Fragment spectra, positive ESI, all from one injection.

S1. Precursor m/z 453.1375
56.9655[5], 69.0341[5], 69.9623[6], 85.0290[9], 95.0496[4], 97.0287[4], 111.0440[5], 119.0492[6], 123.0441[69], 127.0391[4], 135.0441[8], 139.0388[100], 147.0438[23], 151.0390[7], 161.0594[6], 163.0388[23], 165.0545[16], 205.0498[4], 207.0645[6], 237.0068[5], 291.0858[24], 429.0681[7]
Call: Tentatively Catechin 7-O-glucopyranoside, OCC1OC(Oc2cc(O)c3c(c2)OC(c2ccc(O)c(O)c2)C(O)C3)C(O)C(O)C1O or a related isomer (C21H24O11, [M+H]+). Likely class: Flavonoids. Energy setting: 27.5.
Peak formulas, by exact mass: 291.0858 C15H15O6+ (C6H10O5 lost); 207.0645 C11H11O4+; 165.0545 C9H9O3+; 163.0388 C9H7O3+; 161.0594 C10H9O2+; 151.0390 C8H7O3+; 147.0438 C9H7O2+; 139.0388 C7H7O3+; 135.0441 C8H7O2+; 123.0441 C7H7O2+; 119.0492 C8H7O+; 111.0440 C6H7O2+; 85.0290 C4H5O2+; 69.0341 C4H5O+
Candidates for C21H24O11 [M+H]+, with the chance of each: Catechin 7-O-glucopyranoside, OCC1OC(Oc2cc(O)c3c(c2)OC(c2ccc(O)c(O)c2)C(O)C3)C(O)C(O)C1O, p=0.09; Catechin-5-O-glucoside, OCC1OC(Oc2cc(O)cc3c2CC(O)C(c2ccc(O)c(O)c2)O3)C(O)C(O)C1O, p=0.05; other, p=0.86

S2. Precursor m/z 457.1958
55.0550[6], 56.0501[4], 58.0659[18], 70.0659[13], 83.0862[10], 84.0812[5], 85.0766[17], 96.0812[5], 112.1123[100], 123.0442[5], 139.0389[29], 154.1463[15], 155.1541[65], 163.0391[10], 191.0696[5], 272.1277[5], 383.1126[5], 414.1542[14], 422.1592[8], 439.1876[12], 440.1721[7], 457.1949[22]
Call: Ion C24H29N2O7+, likely [M+H]+ of C24H28N2O7; structure open. Energy setting: 27.5.
Peak formulas, by exact mass: 457.1949 precursor; 439.1876 C24H27N2O6+ (H2O lost); 422.1592 C24H24NO6+ (H2O + NH3 lost); 414.1542 C22H24NO7+ (C2H5N lost); 383.1126 C21H19O7+ (C3H10N2 lost); 272.1277 C16H18NO3+ (C8H11NO4 lost); 191.0696 C11H11O3+; 163.0391 C9H7O3+; 155.1541 C9H19N2+; 139.0389 C7H7O3+; 123.0442 C7H7O2+; 112.1123 C7H14N+; 96.0812 C6H10N+; 85.0766 C4H9N2+; 84.0812 C5H10N+; 83.0862 C6H11+; 70.0659 C4H8N+; 58.0659 C3H8N+; 56.0501 C3H6N+; 55.0550 C4H7+

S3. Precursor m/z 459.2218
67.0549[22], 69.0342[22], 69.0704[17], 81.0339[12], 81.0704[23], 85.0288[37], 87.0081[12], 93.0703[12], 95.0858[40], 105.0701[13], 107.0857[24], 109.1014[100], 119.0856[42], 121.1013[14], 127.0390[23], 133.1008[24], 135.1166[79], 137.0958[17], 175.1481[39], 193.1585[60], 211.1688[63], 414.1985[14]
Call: Tentatively CC1=CC(=O)CC(C)(C)C1CCC(C)OC1OC(COC(=O)CC(=O)O)C(O)C(O)C1O or a related isomer (C22H34O10, [M+H]+). Energy setting: 27.5.
Peak formulas, by exact mass: 211.1688 C13H23O2+; 193.1585 C13H21O+; 175.1481 C13H19+; 137.0958 C9H13O+; 135.1166 C10H15+; 133.1008 C10H13+; 127.0390 C6H7O3+; 121.1013 C9H13+; 119.0856 C9H11+; 109.1014 C8H13+; 107.0857 C8H11+; 105.0701 C8H9+; 95.0858 C7H11+; 93.0703 C7H9+; 87.0081 C3H3O3+; 85.0288 C4H5O2+; 81.0704 C6H9+; 81.0339 C5H5O+; 69.0704 C5H9+; 69.0342 C4H5O+; 67.0549 C5H7+
Candidates for C22H34O10 [M+H]+, with the chance of each: CC1=CC(=O)CC(C)(C)C1CCC(C)OC1OC(COC(=O)CC(=O)O)C(O)C(O)C1O, p=0.66; other, p=0.34

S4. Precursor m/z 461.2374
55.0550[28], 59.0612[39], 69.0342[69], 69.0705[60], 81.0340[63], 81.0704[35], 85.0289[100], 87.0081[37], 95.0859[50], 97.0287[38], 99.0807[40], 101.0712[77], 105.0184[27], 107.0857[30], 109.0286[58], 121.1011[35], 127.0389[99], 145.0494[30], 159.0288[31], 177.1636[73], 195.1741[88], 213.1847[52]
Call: Low-mass fragments fit 159.0288 C6H7O5+, 127.0389 C6H7O3+, 121.1011 C9H13+, 109.0286 C6H5O2+, 107.0857 C8H11+, 105.0184 C3H5O4+, 101.0712 C4H9N2O+, 99.0807 C6H11O+, 97.0287 C5H5O2+, 95.0859 C7H11+, 87.0081 C3H3O3+, 85.0289 C4H5O2+, 81.0704 C6H9+, 81.0340 C5H5O+, 69.0705 C5H9+. Energy setting: 27.5.

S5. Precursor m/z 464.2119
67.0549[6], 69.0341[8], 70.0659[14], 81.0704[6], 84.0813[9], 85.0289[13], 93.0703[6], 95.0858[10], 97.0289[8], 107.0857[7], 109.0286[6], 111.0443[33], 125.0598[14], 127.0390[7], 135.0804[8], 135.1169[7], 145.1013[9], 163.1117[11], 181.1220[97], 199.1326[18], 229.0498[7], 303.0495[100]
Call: Ion C20H34NO11+, likely [M+NH4]+ of C20H30O11; structure open. Energy setting: 27.5.
Peak formulas, by exact mass: 229.0498 C13H9O4+; 199.1326 C11H19O3+; 181.1220 C11H17O2+; 163.1117 C11H15O+; 145.1013 C11H13+; 135.1169 C10H15+; 135.0804 C9H11O+; 127.0390 C6H7O3+; 125.0598 C7H9O2+; 111.0443 C6H7O2+; 109.0286 C6H5O2+; 107.0857 C8H11+; 97.0289 C5H5O2+; 95.0858 C7H11+; 93.0703 C7H9+; 85.0289 C4H5O2+; 81.0704 C6H9+; 69.0341 C4H5O+; 67.0549 C5H7+

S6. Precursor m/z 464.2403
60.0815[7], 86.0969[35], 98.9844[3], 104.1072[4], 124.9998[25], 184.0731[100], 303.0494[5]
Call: Ranked ion formulas (unconfirmed): C21H39NO8P+ (75% of fragment height); C26H35NNaO5+ (75% of fragment height). The first would be C21H38NO8P as [M+H]+. If C21H39NO8P+: assigned ions: 184.0731 C5H15NO4P+, 124.9998 C2H6O4P+, 104.1072 C5H14NO+, 86.0969 C5H12N+, 60.0815 C3H10N+. Energy setting: 27.5.

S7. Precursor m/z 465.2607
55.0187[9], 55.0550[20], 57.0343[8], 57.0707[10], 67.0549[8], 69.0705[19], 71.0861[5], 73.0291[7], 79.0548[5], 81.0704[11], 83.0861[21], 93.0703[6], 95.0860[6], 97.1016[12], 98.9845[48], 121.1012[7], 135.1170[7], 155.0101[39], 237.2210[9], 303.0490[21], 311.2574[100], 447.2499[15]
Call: A weak lead: LPG 16:1, C22H43O9P, [M+H-H2O]+. Energy setting: 27.5.
Peak formulas, by exact mass: 447.2499 C22H40O7P+ (H2O lost); 311.2574 C19H35O3+ (C3H7O5P lost); 237.2210 C16H29O+; 155.0101 C3H8O5P+; 135.1170 C10H15+; 121.1012 C9H13+; 98.9845 H4O4P+; 97.1016 C7H13+; 95.0860 C7H11+; 93.0703 C7H9+; 83.0861 C6H11+; 81.0704 C6H9+; 79.0548 C6H7+; 73.0291 C3H5O2+; 71.0861 C5H11+; 69.0705 C5H9+; 67.0549 C5H7+; 57.0707 C4H9+; 57.0343 C3H5O+; 55.0550 C4H7+; 55.0187 C3H3O+

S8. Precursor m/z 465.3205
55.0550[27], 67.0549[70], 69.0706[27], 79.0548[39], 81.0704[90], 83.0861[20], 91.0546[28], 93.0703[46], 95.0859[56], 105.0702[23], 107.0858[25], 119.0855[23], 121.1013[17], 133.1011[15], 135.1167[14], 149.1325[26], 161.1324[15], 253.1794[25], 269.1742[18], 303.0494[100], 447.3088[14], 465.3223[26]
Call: Low-mass fragments fit 161.1324 C12H17+, 149.1325 C11H17+, 135.1167 C10H15+, 133.1011 C10H13+, 121.1013 C9H13+, 119.0855 C9H11+, 107.0858 C8H11+, 105.0702 C8H9+, 95.0859 C7H11+, 93.0703 C7H9+, 91.0546 C7H7+, 83.0861 C6H11+, 81.0704 C6H9+, 79.0548 C6H7+. Energy setting: 27.5.

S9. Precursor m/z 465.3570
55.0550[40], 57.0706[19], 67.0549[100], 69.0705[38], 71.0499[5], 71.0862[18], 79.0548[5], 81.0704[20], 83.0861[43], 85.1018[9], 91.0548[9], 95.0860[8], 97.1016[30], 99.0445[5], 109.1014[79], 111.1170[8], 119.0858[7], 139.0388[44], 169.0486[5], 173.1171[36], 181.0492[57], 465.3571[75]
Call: Best ion formula, uncertain: C28H49O5+. Energy setting: 27.5.
Peak formulas, by exact mass: 465.3571 precursor; 181.0492 C9H9O4+; 173.1171 C9H17O3+; 169.0486 C8H9O4+; 139.0388 C7H7O3+; 119.0858 C9H11+; 111.1170 C8H15+; 109.1014 C8H13+; 99.0445 C5H7O2+; 97.1016 C7H13+; 95.0860 C7H11+; 91.0548 C7H7+; 85.1018 C6H13+; 83.0861 C6H11+; 81.0704 C6H9+; 79.0548 C6H7+; 71.0862 C5H11+; 71.0499 C4H7O+; 69.0705 C5H9+; 67.0549 C5H7+; 57.0706 C4H9+; 55.0550 C4H7+

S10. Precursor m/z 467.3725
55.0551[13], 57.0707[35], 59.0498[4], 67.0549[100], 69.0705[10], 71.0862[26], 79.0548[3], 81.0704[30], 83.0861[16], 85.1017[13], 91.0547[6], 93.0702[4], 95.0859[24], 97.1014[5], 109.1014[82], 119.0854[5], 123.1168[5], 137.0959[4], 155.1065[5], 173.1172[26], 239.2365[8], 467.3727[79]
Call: Best ion formula, uncertain: C28H51O5+. Energy setting: 27.5.
Peak formulas, by exact mass: 467.3727 precursor; 239.2365 C16H31O+; 173.1172 C9H17O3+; 155.1065 C9H15O2+; 123.1168 C9H15+; 119.0854 C9H11+; 109.1014 C8H13+; 97.1014 C7H13+; 95.0859 C7H11+; 93.0702 C7H9+; 91.0547 C7H7+; 85.1017 C6H13+; 83.0861 C6H11+; 81.0704 C6H9+; 71.0862 C5H11+; 69.0705 C5H9+; 67.0549 C5H7+; 57.0707 C4H9+; 55.0551 C4H7+

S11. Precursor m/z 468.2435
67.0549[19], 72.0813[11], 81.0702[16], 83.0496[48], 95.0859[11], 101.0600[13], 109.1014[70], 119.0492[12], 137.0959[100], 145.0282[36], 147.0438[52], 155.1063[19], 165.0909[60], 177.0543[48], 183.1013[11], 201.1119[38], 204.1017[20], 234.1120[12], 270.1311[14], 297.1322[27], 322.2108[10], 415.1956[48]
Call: Best ion formula, uncertain: C20H38NO11+. Energy setting: 27.5.
Peak formulas, by exact mass: 415.1956 C20H31O9+ (2 H2O + NH3 lost); 234.1120 C13H16NO3+; 204.1017 C12H14NO2+; 201.1119 C10H17O4+; 183.1013 C10H15O3+; 177.0543 C10H9O3+; 165.0909 C10H13O2+; 155.1063 C9H15O2+; 147.0438 C9H7O2+; 145.0282 C9H5O2+; 137.0959 C9H13O+; 119.0492 C8H7O+; 109.1014 C8H13+; 101.0600 C5H9O2+; 95.0859 C7H11+; 83.0496 C5H7O+; 81.0702 C6H9+; 72.0813 C4H10N+; 67.0549 C5H7+

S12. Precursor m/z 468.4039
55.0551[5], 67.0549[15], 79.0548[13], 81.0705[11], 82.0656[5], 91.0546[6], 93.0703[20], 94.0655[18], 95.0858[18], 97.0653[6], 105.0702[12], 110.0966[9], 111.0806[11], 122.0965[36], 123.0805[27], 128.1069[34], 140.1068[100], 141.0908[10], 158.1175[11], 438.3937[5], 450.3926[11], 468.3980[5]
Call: Best ion formula, uncertain: C28H54NO4+. Energy setting: 27.5.
Peak formulas, by exact mass: 450.3926 C28H52NO3+ (H2O lost); 438.3937 C27H52NO3+ (CH2O lost); 158.1175 C8H16NO2+; 141.0908 C8H13O2+; 140.1068 C8H14NO+; 128.1069 C7H14NO+; 123.0805 C8H11O+; 122.0965 C8H12N+; 111.0806 C7H11O+; 110.0966 C7H12N+; 105.0702 C8H9+; 97.0653 C6H9O+; 95.0858 C7H11+; 94.0655 C6H8N+; 93.0703 C7H9+; 91.0546 C7H7+; 82.0656 C5H8N+; 81.0705 C6H9+; 79.0548 C6H7+; 67.0549 C5H7+; 55.0551 C4H7+

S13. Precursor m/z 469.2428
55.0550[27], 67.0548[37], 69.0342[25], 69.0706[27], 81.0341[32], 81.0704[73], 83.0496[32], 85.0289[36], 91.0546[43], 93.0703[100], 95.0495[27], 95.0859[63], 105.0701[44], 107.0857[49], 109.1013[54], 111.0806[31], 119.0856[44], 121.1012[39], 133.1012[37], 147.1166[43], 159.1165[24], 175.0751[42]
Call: Best ion formula, uncertain: C24H37O9+. Energy setting: 27.5.
Peak formulas, by exact mass: 175.0751 C11H11O2+; 159.1165 C12H15+; 147.1166 C11H15+; 133.1012 C10H13+; 121.1012 C9H13+; 119.0856 C9H11+; 111.0806 C7H11O+; 109.1013 C8H13+; 107.0857 C8H11+; 105.0701 C8H9+; 95.0859 C7H11+; 95.0495 C6H7O+; 93.0703 C7H9+; 91.0546 C7H7+; 85.0289 C4H5O2+; 83.0496 C5H7O+; 81.0704 C6H9+; 81.0341 C5H5O+; 69.0706 C5H9+; 69.0342 C4H5O+; 67.0548 C5H7+; 55.0550 C4H7+

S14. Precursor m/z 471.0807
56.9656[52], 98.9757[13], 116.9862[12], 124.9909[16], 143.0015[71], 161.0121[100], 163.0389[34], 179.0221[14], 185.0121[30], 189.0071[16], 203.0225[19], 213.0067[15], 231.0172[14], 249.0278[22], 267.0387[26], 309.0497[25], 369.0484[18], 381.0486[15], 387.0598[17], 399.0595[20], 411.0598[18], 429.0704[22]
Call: Likely calcium adduct ion: CaC18H23O12+. Energy setting: 27.5.

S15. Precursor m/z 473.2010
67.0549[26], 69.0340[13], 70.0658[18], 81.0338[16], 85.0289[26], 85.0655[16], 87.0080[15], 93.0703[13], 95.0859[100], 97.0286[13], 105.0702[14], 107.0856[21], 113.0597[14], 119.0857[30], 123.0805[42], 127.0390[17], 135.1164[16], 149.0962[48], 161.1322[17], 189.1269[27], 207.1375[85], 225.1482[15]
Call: Precursor loses C12H20O10 to 149.0962. Low-mass fragments fit 161.1322 C12H17+, 149.0962 C10H13O+, 135.1164 C10H15+, 127.0390 C6H7O3+, 123.0805 C8H11O+, 119.0857 C9H11+, 113.0597 C6H9O2+, 107.0856 C8H11+, 105.0702 C8H9+, 97.0286 C5H5O2+, 95.0859 C7H11+, 93.0703 C7H9+, 87.0080 C3H3O3+, 85.0289 C4H5O2+, 81.0338 C5H5O+, 70.0658 C4H8N+, 69.0340 C4H5O+. Energy setting: 27.5.

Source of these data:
Organism listed for the study: Dioscorea bulbifera
Acquired on: Q Exactive
Study: Reference metabolome of Dioscorea bulbifera, several tissues, redundant spectra removed
